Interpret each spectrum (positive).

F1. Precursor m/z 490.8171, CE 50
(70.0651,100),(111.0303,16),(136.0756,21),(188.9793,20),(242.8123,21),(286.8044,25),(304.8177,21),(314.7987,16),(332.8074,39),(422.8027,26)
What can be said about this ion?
Fragments with one fitting formula: 136.0756 C8H10NO+, 70.0651 C4H8N+. Commonly read as 136.0756 (tyrosine immonium), 70.0651 (proline immonium), though other structures fit. The spectrum may be mixed. Elutes at 1.3 min.

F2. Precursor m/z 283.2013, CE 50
(70.0651,100) "C4H8N+",(89.0597,79),(110.0704,33),(111.8730,32),(140.1433,71) "C9H18N+",(186.1490,94) "C10H20NO2+ (loss of C5H7NO)"
Best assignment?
Ion C15H27N2O3+, likely [M+H]+ of C15H26N2O3; structure open. Likely class: Carboxylic acids and derivatives. (p = 0.74) The spectrum may be mixed. Elutes at 1.5 min.

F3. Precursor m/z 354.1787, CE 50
(55.0545,23) "C4H7+",(70.0650,22) "C4H8N+",(96.0806,19) "C6H10N+",(98.0965,100) "C6H12N+",(110.0606,22) "C6H8NO+",(112.1124,38) "C7H14N+",(178.1325,16),(195.1495,32) "C11H19N2O+"
What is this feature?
Likely CC(C)C(N)C(=O)NC(C(=O)NC(C(=O)O)C(C)C)C(C)C or a close isomer (C15H29N3O4, [M+K]+). Another ion of the same compound would help confirm this. (p = 0.71) The spectrum may be mixed. Elutes at 1.5 min.

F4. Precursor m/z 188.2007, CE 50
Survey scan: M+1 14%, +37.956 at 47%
(57.0697,39) "C4H9+",(58.0651,59) "C3H8N+",(89.8783,33),(188.2004,100) "C11H26NO+ (precursor)"
Annotation?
Ion C11H26NO+, likely [M+H]+ of C11H25NO; structure open. (p = 0.84). Elutes at 1.6 min.
Candidates for C11H25NO [M+H]+, with the chance of each: CCCCC(CC)COCCCN 38%; 9-(dimethylamino)nonan-1-ol, CN(C)CCCCCCCCCO 4%; something else 58%

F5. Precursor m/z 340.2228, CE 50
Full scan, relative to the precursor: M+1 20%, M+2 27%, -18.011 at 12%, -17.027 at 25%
(70.0650,100) "C4H8N+",(72.0807,16) "C4H10N+",(84.0442,12) "C4H6NO+",(84.0806,41) "C5H10N+",(86.0963,24) "C5H12N+",(98.0962,12) "C6H12N+",(147.0915,10) "C9H11N2+",(153.1385,15) "C9H17N2+",(181.0972,9) "C9H13N2O2+",(181.1334,8) "C10H17N2O+"
Annotation?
Ion C17H30N3O4+, likely [M+H]+ of C17H29N3O4; structure open. (p = 0.86). Elutes at 1.7 min.

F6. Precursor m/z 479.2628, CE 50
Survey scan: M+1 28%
(64.8943,10),(70.0653,25) "C4H8N+",(76.8993,10),(86.0966,14) "C5H12N+",(110.0711,100) "C5H8N3+",(178.1340,31) "C10H16N3+",(223.1564,36) "C11H24KN2+",(251.1501,14) "C12H19N4O2+",(405.0665,12),(411.4409,11)
Annotation?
Ion C22H40KN4O5+, likely [M+K]+ of C22H40N4O5; structure open. Another ion of the same compound would help confirm this. (p = 0.88). Elutes at 1.9 min.

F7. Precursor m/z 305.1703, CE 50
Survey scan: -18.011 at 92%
(56.0495,14) "C3H6N+",(57.0335,20) "C3H5O+",(58.0649,13) "C3H8N+",(70.0651,9) "C4H8N+",(84.0809,9) "C5H10N+",(91.0543,39) "C7H7+",(92.0576,13),(112.0757,14) "C6H10NO+",(146.0811,100) "C6H12NO3+",(213.2399,10)
Which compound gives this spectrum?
Best ion formula, uncertain: C13H25N2O6+. Another ion of the same compound would help confirm this. (p = 0.83). Elutes at 2.0 min.

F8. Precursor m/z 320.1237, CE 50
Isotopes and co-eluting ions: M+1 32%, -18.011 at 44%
(58.5658,24),(59.3426,22),(86.0963,54) "C5H12N+",(146.0604,89) "C9H8NO+",(197.0804,24) "C10H13O4+",(228.4065,100)
Which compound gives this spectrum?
Best ion formula, uncertain: C15H18N3O5+. (p = 0.68). Elutes at 2.1 min.

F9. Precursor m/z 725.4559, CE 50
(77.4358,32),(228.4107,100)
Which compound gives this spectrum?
Best ion formula, uncertain: C34H66KN6O8+. Another ion of the same compound would help confirm this. Some main peaks are unassigned, so the spectrum may be mixed. Elutes at 2.1 min.

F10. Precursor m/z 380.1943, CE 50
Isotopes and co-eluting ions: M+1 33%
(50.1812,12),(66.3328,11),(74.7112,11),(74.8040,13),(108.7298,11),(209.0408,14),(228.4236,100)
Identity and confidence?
The ion is C17H31KN3O4+. Another ion of the same compound would help confirm this. Some main peaks are unassigned, so the spectrum may be mixed. Elutes at 2.2 min.

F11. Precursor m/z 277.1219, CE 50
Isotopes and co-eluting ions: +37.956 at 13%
(56.0494,31) "C3H6N+",(61.0106,16) "C2H5S+",(84.0444,67) "C4H6NO+",(91.0542,11) "C7H7+",(120.0807,100) "C8H10N+",(133.0323,12) "C5H9O2S+",(136.0758,20) "C8H10NO+",(150.0588,13) "C5H12NO2S+",(166.0863,13) "C9H12NO2+",(190.0538,13) "C7H12NO3S+ (loss of C4H9NO)"
Which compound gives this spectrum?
Best ion formula, uncertain: C11H21N2O4S+. (p = 0.65). Elutes at 2.3 min.
Candidates for C11H20N2O4S [M+H]+, with the chance of each: CCC(=O)NC(C)C(=O)NC(CCSC)C(=O)O 11%; CCC(NC(C)=O)C(=O)NC(CCSC)C(=O)O (in silico) 4%; something else 85%

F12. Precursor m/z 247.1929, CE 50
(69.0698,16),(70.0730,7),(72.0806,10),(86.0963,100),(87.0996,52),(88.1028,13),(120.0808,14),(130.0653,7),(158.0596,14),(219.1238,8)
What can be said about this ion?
Best ion formula, uncertain: C12H25N2O3+. What was isolated is the M+2 isotope of that ion. (p = 0.65). Elutes at 2.6 min.

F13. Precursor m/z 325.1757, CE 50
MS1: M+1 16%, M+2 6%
(69.0334,19) "C4H5O+",(70.0650,95) "C4H8N+",(97.0283,100) "C5H5O2+",(110.0715,9),(120.0806,11) "C8H10N+",(122.0966,8) "C8H12N+",(138.0912,21) "C8H12NO+",(166.0862,98) "C9H12NO2+",(279.1703,7) "C15H23N2O3+ (loss of CH2O2)",(325.1759,27) "C16H25N2O5+ (precursor)"
Best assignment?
Ion C16H25N2O5+, likely [M+H]+ of C16H24N2O5; structure open. (p = 0.78). Elutes at 2.8 min.

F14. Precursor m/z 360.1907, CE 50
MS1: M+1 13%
(70.0651,100) "C4H8N+",(72.0805,7) "C4H10N+",(84.0444,3),(86.0964,21) "C5H12N+",(98.0603,3),(120.0813,3),(183.1495,3),(263.1400,9)
What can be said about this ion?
Likely Pro-Pro-Phe, O=C(O)C(Cc1ccccc1)NC(=O)C1CCCN1C(=O)C1CCCN1 or a close isomer (C19H25N3O4, [M+H]+). (p = 0.73). Elutes at 3.0 min.
Candidates for C19H25N3O4 [M+H]+, with the chance of each: Pro-Pro-Phe, O=C(O)C(Cc1ccccc1)NC(=O)C1CCCN1C(=O)C1CCCN1 73%; something else 27%

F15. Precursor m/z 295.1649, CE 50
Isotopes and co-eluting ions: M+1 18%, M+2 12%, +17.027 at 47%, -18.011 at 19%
(86.0965,7) "C5H12N+",(91.0541,43) "C7H7+",(95.0602,15) "C5H7N2+",(110.0715,8),(112.1121,5) "C7H14N+",(119.0492,25) "C8H7O+",(136.0756,100) "C8H10NO+",(138.1028,5),(147.1792,3),(198.2462,3)
What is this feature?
[M+H]+ of C15H22N2O4; a weak lead is H-Tyr-Ile-OH, CCC(C)C(NC(=O)C(N)Cc1ccc(O)cc1)C(=O)O or something close to it. (p = 0.63). Elutes at 3.2 min.
Candidates for C15H22N2O4 [M+H]+, with the chance of each: H-Tyr-Ile-OH, CCC(C)C(NC(=O)C(N)Cc1ccc(O)cc1)C(=O)O 26%; H-Tyr-Leu-OH, CC(C)CC(NC(=O)C(N)Cc1ccc(O)cc1)C(=O)O 7%; something else 67%

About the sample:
Source: Escherichia coli
Mass spectrometer: Thermo Orbitrap Exploris 240
Strain: clinical isolate
Material: culture supernatant
Time: 0 h
Dose: 4x MIC
Study: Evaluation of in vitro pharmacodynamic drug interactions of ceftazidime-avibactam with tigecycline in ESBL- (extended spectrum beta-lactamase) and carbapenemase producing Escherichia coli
